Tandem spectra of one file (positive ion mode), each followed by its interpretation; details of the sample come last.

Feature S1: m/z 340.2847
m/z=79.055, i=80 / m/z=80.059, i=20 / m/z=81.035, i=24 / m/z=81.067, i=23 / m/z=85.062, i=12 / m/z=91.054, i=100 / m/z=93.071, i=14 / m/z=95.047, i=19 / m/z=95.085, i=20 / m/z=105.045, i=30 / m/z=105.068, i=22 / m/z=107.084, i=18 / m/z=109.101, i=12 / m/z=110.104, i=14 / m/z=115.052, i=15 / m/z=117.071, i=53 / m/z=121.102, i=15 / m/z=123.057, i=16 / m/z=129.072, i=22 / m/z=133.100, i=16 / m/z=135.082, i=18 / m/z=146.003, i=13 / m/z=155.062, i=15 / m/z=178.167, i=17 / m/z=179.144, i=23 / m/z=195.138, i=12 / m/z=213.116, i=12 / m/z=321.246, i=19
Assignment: Ion formula probably C20H38NO3+. RT = 216 s.
Peak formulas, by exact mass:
  79.055 = C6H7+
  81.035 = C5H5O+
  91.054 = C7H7+
  93.071 = C7H9+
  95.085 = C7H11+
  109.101 = C8H13+
  117.071 = C9H9+
  121.102 = C9H13+
  133.100 = C10H13+
  135.082 = C9H11O+
  179.144 = C12H19O+
  195.138 = C12H19O2+

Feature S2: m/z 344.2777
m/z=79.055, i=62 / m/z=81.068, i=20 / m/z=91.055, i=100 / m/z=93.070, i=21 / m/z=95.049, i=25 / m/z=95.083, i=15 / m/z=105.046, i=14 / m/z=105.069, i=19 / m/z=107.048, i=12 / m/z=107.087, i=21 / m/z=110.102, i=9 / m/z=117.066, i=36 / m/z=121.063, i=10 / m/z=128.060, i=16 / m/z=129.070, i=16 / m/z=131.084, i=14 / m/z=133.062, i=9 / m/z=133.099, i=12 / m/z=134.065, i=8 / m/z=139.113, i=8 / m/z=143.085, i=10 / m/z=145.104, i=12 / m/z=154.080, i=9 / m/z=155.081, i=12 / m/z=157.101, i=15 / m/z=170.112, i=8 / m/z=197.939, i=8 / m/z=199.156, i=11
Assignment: Ion formula probably C19H38NO4+. A better scan would help confirm this. RT = 219 s.
Peak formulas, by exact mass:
  79.055 = C6H7+
  81.068 = C6H9+
  91.055 = C7H7+
  93.070 = C7H9+
  95.049 = C6H7O+
  105.069 = C8H9+
  107.048 = C7H7O+
  107.087 = C8H11+
  121.063 = C8H9O+
  129.070 = C10H9+
  139.113 = C9H15O+
  143.085 = C11H11+
  157.101 = C12H13+

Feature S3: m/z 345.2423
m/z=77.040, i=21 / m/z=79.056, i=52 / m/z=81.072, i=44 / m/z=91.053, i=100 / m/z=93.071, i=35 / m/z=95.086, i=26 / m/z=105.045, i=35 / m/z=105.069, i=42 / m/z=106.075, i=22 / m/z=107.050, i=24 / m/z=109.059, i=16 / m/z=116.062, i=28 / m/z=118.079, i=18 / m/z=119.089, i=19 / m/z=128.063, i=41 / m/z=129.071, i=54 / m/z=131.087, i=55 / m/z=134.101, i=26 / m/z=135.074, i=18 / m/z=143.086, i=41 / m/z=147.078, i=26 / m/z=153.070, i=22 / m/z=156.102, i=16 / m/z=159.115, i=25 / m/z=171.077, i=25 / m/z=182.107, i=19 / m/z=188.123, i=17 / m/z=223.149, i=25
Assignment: Ion formula probably C22H33O3+. RT = 224 s.
Peak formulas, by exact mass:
  77.040 = C6H5+
  79.056 = C6H7+
  81.072 = C6H9+
  91.053 = C7H7+
  93.071 = C7H9+
  95.086 = C7H11+
  105.069 = C8H9+
  107.050 = C7H7O+
  129.071 = C10H9+
  131.087 = C10H11+
  143.086 = C11H11+
  153.070 = C12H9+
  159.115 = C12H15+

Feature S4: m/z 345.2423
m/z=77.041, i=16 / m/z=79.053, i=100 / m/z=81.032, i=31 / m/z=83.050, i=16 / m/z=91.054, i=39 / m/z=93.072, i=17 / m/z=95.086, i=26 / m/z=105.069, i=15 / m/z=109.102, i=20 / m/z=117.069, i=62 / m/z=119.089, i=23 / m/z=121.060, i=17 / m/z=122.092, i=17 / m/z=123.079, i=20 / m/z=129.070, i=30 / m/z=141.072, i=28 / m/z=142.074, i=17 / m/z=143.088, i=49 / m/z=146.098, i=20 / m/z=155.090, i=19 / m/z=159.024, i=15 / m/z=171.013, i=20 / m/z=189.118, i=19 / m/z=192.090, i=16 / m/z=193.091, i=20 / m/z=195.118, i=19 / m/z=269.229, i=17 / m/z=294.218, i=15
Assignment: Ion formula probably C22H33O3+. RT = 226 s.
Peak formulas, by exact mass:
  79.053 = C6H7+
  81.032 = C5H5O+
  83.050 = C5H7O+
  91.054 = C7H7+
  93.072 = C7H9+
  95.086 = C7H11+
  105.069 = C8H9+
  109.102 = C8H13+
  117.069 = C9H9+
  129.070 = C10H9+
  141.072 = C11H9+
  143.088 = C11H11+
  269.229 = C20H29+ (loss of C2H4O3)

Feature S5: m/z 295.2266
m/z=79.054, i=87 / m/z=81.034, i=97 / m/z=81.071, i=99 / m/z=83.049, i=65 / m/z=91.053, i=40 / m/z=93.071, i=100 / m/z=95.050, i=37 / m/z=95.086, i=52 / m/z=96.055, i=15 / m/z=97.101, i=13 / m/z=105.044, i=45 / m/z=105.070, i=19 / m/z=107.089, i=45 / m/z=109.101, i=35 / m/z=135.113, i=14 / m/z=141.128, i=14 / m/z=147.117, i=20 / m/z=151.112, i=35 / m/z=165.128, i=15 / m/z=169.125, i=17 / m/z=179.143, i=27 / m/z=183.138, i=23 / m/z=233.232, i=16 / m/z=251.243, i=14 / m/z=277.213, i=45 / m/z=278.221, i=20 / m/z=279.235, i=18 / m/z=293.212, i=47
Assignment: Ion formula probably C18H31O3+. RT = 227 s.
Peak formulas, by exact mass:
  79.054 = C6H7+
  81.034 = C5H5O+
  81.071 = C6H9+
  83.049 = C5H7O+
  91.053 = C7H7+
  93.071 = C7H9+
  95.050 = C6H7O+
  95.086 = C7H11+
  97.101 = C7H13+
  105.070 = C8H9+
  109.101 = C8H13+
  141.128 = C9H17O+
  147.117 = C11H15+
  151.112 = C10H15O+
  165.128 = C11H17O+
  179.143 = C12H19O+
  183.138 = C11H19O2+

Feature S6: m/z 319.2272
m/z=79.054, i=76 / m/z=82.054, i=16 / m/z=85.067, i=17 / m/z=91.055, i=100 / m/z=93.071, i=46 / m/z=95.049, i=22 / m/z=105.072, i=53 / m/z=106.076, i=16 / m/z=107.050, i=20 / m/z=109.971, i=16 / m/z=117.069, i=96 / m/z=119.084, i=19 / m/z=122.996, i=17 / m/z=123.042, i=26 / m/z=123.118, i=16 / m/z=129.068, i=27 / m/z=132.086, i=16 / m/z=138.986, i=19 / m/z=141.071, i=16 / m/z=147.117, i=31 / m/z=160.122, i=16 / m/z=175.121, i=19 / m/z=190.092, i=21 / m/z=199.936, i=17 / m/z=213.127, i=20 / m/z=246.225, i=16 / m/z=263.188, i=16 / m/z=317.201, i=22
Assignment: The ion is C20H31O3+. Some main peaks are unassigned, so the spectrum may be mixed. RT = 232 s

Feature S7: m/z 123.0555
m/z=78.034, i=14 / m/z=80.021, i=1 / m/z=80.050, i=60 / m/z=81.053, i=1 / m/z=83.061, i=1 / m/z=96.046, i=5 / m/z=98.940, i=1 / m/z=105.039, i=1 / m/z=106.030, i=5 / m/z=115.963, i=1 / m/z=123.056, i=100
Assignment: [M+H]+ of C6H6N2O, probably Nicotinamide, NC(=O)c1cccnc1. Likely class: Pyridines and derivatives. RT = 233 s.
Candidates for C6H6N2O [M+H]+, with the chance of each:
  Nicotinamide, NC(=O)c1cccnc1: 0.90
  other: 0.10
Peak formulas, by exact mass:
  78.034 = C5H4N+ (loss of CH3NO)
  80.050 = C5H6N+ (loss of HNCO)
  96.046 = C5H6NO+ (loss of HCN)
  106.030 = C6H4NO+ (loss of NH3)
  123.056 = precursor

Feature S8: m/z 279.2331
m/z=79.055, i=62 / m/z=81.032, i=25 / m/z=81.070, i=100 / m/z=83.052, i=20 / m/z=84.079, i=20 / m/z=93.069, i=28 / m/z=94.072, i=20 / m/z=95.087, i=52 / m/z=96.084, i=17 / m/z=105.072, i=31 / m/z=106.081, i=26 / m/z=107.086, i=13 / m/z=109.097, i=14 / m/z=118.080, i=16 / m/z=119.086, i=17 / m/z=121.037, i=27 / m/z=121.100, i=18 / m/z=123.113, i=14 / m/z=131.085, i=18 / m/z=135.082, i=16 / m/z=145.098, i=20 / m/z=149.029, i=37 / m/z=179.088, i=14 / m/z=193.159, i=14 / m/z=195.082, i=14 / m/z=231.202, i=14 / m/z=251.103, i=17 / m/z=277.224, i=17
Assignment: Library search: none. No confident formula. By mass alone: 107.086 C8H11+, 95.087 C7H11+, 79.055 C6H7+. RT = 234 s

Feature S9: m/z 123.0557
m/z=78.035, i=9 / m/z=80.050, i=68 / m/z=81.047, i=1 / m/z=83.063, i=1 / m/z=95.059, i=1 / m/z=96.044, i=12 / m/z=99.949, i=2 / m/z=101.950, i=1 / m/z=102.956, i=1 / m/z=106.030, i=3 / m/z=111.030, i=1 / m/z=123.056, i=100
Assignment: [M+H]+ of C6H6N2O, probably Nicotinamide, NC(=O)c1cccnc1. RT = 234 s.
Candidates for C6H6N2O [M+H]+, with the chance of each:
  Nicotinamide, NC(=O)c1cccnc1: 0.90
  other: 0.10
Peak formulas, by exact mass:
  78.035 = C5H4N+ (loss of CH3NO)
  80.050 = C5H6N+ (loss of HNCO)
  96.044 = C5H6NO+ (loss of HCN)
  106.030 = C6H4NO+ (loss of NH3)
  123.056 = precursor

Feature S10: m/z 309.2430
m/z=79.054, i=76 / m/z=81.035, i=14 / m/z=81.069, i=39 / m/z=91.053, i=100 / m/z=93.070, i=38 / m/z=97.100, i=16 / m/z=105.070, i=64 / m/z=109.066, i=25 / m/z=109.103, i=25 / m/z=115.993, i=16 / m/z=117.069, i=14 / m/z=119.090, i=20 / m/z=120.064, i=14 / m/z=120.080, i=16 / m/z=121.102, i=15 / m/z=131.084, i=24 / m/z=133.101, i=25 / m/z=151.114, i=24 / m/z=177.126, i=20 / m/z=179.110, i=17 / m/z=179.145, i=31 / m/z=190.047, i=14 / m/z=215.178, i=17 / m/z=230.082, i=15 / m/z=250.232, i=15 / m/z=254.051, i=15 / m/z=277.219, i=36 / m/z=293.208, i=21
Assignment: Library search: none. Ranked ion formulas (unconfirmed): C19H33O3+, score 0.73. Assuming C19H33O3+: peaks explained: 293.208 C18H29O3+, 277.219 C18H29O2+, 215.178 C16H23+, 179.145 C12H19O+, 177.126 C12H17O+, 133.101 C10H13+, 131.084 C10H11+, 121.102 C9H13+, 117.069 C9H9+, 109.103 C8H13+, 109.066 C7H9O+, 105.070 C8H9+, 97.100 C7H13+, 93.070 C7H9+, 91.053 C7H7+, 81.069 C6H9+, 81.035 C5H5O+, 79.054 C6H7+. Mass differences fit CH4O to 277.219. RT = 236 s

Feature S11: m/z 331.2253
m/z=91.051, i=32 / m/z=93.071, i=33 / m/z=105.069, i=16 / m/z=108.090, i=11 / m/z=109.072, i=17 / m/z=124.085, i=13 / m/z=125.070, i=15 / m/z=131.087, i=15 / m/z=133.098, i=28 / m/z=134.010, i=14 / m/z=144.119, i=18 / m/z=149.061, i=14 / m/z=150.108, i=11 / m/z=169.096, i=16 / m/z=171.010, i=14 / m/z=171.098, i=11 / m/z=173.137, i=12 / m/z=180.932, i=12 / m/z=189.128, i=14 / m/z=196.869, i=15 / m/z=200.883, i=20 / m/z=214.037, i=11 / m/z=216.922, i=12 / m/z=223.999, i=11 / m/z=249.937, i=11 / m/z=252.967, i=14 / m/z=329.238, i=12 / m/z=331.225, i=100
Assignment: Ion formula probably C21H31O3+. A better scan would help confirm this. Some main peaks are unassigned, so the spectrum may be mixed. RT = 236 s

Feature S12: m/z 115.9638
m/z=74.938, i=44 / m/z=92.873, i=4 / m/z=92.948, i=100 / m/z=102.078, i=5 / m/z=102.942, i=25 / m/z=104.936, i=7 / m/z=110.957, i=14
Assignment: Reads as inorganic or metal-containing ion. RT = 237 s

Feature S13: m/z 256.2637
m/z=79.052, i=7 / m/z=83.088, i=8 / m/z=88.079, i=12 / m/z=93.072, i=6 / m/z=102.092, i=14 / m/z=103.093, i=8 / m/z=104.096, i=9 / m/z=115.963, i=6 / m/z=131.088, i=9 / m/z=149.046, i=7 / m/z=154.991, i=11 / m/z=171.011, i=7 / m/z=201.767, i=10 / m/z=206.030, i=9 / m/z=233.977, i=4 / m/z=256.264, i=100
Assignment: Likely formula C16H33NO ([M+H]+, ion C16H34NO+). RT = 237 s

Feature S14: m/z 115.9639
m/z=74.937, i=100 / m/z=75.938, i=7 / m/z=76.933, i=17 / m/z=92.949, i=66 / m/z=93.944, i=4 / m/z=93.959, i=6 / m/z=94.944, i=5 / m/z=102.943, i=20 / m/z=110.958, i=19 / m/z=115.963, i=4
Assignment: Reads as inorganic or metal-containing ion. RT = 238 s

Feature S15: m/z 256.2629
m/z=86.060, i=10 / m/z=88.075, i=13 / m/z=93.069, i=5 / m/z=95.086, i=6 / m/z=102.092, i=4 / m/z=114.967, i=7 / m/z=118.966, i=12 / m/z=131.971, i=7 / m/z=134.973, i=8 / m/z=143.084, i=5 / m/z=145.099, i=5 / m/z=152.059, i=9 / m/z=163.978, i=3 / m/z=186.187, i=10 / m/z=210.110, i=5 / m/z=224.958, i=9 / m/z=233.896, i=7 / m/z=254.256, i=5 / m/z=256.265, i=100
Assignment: Ion formula probably C16H34NO+. RT = 238 s

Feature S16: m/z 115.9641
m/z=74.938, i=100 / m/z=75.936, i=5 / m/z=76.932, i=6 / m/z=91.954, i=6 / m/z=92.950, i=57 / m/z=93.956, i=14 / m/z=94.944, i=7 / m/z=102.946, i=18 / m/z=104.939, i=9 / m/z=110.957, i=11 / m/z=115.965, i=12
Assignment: Reads as inorganic or metal-containing ion. RT = 239 s

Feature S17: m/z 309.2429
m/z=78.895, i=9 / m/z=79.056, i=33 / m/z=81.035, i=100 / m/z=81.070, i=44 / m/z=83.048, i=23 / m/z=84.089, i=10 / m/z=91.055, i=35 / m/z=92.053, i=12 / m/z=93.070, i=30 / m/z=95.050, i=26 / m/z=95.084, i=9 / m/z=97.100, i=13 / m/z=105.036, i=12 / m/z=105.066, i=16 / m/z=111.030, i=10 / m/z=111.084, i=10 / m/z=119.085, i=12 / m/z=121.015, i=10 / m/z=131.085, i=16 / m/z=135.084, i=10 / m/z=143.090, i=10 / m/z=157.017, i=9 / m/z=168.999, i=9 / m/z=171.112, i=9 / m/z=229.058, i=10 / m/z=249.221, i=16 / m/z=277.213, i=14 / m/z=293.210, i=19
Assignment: Ion formula probably C19H33O3+. RT = 239 s.
Peak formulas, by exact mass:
  79.056 = C6H7+
  81.035 = C5H5O+
  81.070 = C6H9+
  83.048 = C5H7O+
  91.055 = C7H7+
  93.070 = C7H9+
  95.050 = C6H7O+
  95.084 = C7H11+
  97.100 = C7H13+
  119.085 = C9H11+
  131.085 = C10H11+
  249.221 = C17H29O+ (loss of C2H4O2)
  293.210 = C18H29O3+ (loss of CH4)

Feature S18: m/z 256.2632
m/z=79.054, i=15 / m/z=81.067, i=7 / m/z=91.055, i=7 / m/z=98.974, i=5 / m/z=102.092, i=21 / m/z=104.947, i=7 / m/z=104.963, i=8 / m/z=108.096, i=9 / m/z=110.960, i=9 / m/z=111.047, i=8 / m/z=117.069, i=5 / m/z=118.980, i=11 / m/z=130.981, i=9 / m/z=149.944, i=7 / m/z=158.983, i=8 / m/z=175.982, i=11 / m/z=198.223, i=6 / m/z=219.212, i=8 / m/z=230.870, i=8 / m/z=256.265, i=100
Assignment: The ion is C16H34NO+. A better scan would help confirm this. RT = 240 s

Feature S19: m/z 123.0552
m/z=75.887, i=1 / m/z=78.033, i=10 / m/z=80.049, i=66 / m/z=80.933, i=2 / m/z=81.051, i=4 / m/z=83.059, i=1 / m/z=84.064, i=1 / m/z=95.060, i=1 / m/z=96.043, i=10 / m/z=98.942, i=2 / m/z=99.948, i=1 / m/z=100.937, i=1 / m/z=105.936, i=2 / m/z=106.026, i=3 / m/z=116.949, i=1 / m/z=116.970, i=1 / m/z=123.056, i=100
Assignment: [M+H]+ of C6H6N2O, probably Nicotinamide, NC(=O)c1cccnc1. RT = 241 s.
Candidates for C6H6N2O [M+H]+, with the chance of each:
  Nicotinamide, NC(=O)c1cccnc1: 0.89
  other: 0.11
Peak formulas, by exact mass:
  78.033 = C5H4N+ (loss of CH3NO)
  80.049 = C5H6N+ (loss of HNCO)
  96.043 = C5H6NO+ (loss of HCN)
  123.056 = precursor

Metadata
Sample origin: Mus musculus
Mass spectrometer: maXis
Study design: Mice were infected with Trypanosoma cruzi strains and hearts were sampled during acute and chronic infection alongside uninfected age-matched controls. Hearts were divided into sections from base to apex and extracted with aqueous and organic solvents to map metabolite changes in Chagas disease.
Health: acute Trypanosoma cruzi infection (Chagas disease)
Material: heart tissue
Dataset: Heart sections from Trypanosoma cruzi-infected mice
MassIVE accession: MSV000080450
